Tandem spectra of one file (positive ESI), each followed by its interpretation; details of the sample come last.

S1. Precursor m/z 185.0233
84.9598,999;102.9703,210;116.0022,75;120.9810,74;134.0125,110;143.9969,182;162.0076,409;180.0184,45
Probably not a sample metabolite as such: calcium adduct ion, CaC5H9N2O3+. Retention 6.6 min.

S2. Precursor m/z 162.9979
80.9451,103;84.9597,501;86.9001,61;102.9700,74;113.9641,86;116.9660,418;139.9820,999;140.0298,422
Likely inorganic or metal-containing ion. Retention 8.9 min.

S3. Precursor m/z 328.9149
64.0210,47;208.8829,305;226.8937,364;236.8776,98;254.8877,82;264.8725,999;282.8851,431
Likely inorganic or metal-containing ion. Retention 6.5 min.

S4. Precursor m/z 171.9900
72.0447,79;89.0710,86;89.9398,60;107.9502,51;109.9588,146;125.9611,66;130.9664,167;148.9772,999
Likely inorganic or metal-containing ion. Retention 8.1 min.

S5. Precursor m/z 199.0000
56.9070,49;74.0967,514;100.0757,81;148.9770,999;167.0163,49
Likely inorganic or metal-containing ion. Retention 8.5 min.

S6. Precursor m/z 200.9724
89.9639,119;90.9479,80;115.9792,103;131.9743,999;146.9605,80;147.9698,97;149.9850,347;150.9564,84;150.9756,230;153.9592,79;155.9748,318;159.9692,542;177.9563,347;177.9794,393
Likely inorganic or metal-containing ion. Retention 6.6 min.

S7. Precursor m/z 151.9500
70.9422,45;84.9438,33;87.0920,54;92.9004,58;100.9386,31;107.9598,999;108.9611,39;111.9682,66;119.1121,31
Likely inorganic or metal-containing ion. Retention 7.7 min.

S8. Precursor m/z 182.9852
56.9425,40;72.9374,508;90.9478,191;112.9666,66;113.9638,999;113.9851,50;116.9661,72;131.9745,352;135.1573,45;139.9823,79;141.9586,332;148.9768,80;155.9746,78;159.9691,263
Likely inorganic or metal-containing ion. Retention 9.0 min.

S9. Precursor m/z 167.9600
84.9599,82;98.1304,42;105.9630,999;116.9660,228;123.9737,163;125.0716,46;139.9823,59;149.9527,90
Likely inorganic or metal-containing ion. Retention 9.0 min.

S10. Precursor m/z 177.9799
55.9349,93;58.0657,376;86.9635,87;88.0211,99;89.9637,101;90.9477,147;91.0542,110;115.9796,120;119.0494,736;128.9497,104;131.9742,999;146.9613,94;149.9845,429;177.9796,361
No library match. No formula scored well. Losses from the precursor: CO to 149.9845, CH2O2 to 131.9742. Retention 7.2 min.

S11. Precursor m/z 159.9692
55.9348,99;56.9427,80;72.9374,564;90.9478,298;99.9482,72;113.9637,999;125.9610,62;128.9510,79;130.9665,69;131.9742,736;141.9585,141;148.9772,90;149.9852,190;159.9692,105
Likely inorganic or metal-containing ion. Retention 8.7 min.

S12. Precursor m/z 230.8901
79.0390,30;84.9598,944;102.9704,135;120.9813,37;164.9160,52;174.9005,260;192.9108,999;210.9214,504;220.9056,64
Likely inorganic or metal-containing ion. Retention 7.0 min.

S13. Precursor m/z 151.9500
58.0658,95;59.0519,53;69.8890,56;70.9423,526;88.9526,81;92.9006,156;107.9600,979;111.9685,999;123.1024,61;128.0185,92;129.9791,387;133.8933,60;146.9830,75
Likely inorganic or metal-containing ion. Retention 6.7 min.

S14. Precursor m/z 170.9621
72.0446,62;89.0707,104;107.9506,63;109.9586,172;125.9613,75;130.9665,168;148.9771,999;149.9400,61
Likely inorganic or metal-containing ion. Retention 9.1 min.

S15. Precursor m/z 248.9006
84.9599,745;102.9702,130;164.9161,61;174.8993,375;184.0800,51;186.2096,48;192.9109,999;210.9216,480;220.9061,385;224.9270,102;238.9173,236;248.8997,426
Likely inorganic or metal-containing ion. Retention 6.8 min.

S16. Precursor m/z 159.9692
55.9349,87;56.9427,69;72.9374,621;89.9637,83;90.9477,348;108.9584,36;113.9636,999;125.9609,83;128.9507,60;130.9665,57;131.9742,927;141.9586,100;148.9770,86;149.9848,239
Likely inorganic or metal-containing ion. Retention 7.8 min.

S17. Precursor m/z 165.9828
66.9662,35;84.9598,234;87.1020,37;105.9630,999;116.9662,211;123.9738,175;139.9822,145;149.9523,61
Likely inorganic or metal-containing ion. Retention 8.0 min.

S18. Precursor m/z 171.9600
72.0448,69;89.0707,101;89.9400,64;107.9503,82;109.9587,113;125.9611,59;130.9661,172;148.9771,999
Likely inorganic or metal-containing ion. Retention 8.0 min.

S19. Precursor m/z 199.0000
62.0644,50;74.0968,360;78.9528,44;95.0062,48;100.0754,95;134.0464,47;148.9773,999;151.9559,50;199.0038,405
Likely inorganic or metal-containing ion. Retention 7.5 min.

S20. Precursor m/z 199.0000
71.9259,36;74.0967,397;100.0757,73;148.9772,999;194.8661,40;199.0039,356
Likely inorganic or metal-containing ion. Retention 8.0 min.

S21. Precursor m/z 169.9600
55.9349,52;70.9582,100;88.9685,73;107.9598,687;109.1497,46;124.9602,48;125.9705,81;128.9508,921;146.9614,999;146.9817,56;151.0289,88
Likely inorganic or metal-containing ion. Retention 8.5 min.

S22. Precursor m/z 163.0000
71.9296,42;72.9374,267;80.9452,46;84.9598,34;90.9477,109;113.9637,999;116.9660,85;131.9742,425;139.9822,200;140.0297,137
Likely inorganic or metal-containing ion. Retention 6.5 min.

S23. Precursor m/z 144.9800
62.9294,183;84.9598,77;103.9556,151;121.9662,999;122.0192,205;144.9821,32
Likely inorganic or metal-containing ion. Retention 8.7 min.

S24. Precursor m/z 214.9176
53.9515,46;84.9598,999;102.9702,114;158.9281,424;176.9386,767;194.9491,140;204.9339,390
Likely inorganic or metal-containing ion. Retention 7.5 min.

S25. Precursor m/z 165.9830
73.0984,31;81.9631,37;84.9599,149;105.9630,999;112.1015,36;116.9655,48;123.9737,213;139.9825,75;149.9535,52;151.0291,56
Likely inorganic or metal-containing ion. Retention 8.5 min.

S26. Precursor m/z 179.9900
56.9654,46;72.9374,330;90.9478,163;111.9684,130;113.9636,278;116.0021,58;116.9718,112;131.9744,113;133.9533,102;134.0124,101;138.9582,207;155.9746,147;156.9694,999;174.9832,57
Likely inorganic or metal-containing ion. Retention 6.5 min.

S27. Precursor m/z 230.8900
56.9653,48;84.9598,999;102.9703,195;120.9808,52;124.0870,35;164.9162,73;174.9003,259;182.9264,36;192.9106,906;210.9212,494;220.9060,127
Likely inorganic or metal-containing ion. Retention 6.4 min.

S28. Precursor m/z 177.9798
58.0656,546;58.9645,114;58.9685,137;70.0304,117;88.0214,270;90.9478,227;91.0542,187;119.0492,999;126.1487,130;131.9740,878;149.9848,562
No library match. No formula scored well. Losses from the precursor: CO to 149.9848, CH2O2 to 131.9740. Retention 8.3 min.

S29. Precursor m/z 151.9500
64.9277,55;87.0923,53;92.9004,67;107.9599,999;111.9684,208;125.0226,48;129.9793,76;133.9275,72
Likely inorganic or metal-containing ion. Retention 7.2 min.

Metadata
Instrument: Q Exactive
Study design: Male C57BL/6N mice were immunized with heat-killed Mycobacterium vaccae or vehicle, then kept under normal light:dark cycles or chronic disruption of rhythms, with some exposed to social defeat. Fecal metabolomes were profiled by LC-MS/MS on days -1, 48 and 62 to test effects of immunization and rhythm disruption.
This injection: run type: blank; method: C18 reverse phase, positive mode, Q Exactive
Data set: ONR Primary - Stool
Keywords: GNPS, stool, sleep, metabolomics
MassIVE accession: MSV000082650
